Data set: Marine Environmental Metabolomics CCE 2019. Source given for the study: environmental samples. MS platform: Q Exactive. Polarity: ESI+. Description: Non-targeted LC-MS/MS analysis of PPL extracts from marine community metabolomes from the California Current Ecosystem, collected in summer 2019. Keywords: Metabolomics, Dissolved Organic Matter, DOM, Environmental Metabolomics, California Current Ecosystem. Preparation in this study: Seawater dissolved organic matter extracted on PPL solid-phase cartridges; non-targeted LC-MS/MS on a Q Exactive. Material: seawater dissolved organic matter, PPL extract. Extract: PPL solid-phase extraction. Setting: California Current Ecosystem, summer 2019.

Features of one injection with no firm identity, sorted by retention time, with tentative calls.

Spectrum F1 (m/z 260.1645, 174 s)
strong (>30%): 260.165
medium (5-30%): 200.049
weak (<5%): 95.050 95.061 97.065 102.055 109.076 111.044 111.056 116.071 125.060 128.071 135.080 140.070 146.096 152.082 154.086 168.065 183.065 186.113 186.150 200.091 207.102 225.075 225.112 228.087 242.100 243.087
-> Fragments with one fitting formula: 154.086 C8H12NO2+, 146.096 C10H12N+, 128.071 C6H10NO2+, 125.060 C7H9O2+, 116.071 C5H10NO2+, 111.044 C6H7O2+, 109.076 C6H9N2+, 102.055 C4H8NO2+, 97.065 C6H9O+, 95.061 C5H7N2+, 95.050 C6H7O+. Formula: undetermined. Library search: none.

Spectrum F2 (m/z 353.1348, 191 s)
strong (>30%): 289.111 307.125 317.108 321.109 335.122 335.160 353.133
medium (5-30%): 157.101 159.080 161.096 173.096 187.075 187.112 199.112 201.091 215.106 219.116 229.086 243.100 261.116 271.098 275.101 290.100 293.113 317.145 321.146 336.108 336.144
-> Tentative composition C16H21N2O7+. This scan alone may not settle the call.

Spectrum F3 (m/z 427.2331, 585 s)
strong (>30%): 81.071 [C6H9+] 95.086 [C7H11+] 105.070 [C8H9+] 107.086 [C8H11+] 109.065 [C7H9O+] 119.086 [C9H11+] 121.102 [C9H13+] 133.101 [C10H13+] 145.101 157.101 [C12H13+] 159.117 [C12H15+] 171.117 [C13H15+] 173.096 [C12H13O+] 187.112 [C13H15O+] 211.113 [C15H15O+] 215.107 [C14H15O2+] 229.122 [C15H17O2+] 239.144 243.138 257.116 257.154 267.138 271.133 285.149 313.143 [C19H21O4+] 317.176 [C19H25O4+] 345.170 [C20H25O5+ (C2H10O3 lost)] 377.199
-> Tentative composition C22H35O8+. Estimated probability 0.75.

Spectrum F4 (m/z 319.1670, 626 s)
strong (>30%): 81.071 [C6H9+] 93.070 [C7H9+] 95.086 [C7H11+] 105.070 [C8H9+] 107.086 [C8H11+] 109.102 [C8H13+] 119.086 [C9H11+] 121.102 [C9H13+] 123.081 [C8H11O+] 133.101 [C10H13+] 135.117 [C10H15+] 145.101 147.117 [C11H15+] 157.101 [C12H13+] 159.117 [C12H15+] 163.112 [C11H15O+] 171.117 [C13H15+] 173.132 [C13H17+] 185.133 [C14H17+] 199.112 [C14H15O+] 199.149 [C15H19+] 213.127 [C15H17O+] 227.143 [C16H19O+ (C4H5NaO lost)] 241.159 [C17H21O+ (C3H3NaO lost)] 245.153 [C16H21O2+ (C4H3Na lost)] 259.169 [C17H23O2+ (C3HNa lost)] 287.164 301.217
-> Tentative composition C20H24NaO2+. Another ion of the same compound would help confirm this. Estimated probability 0.66.
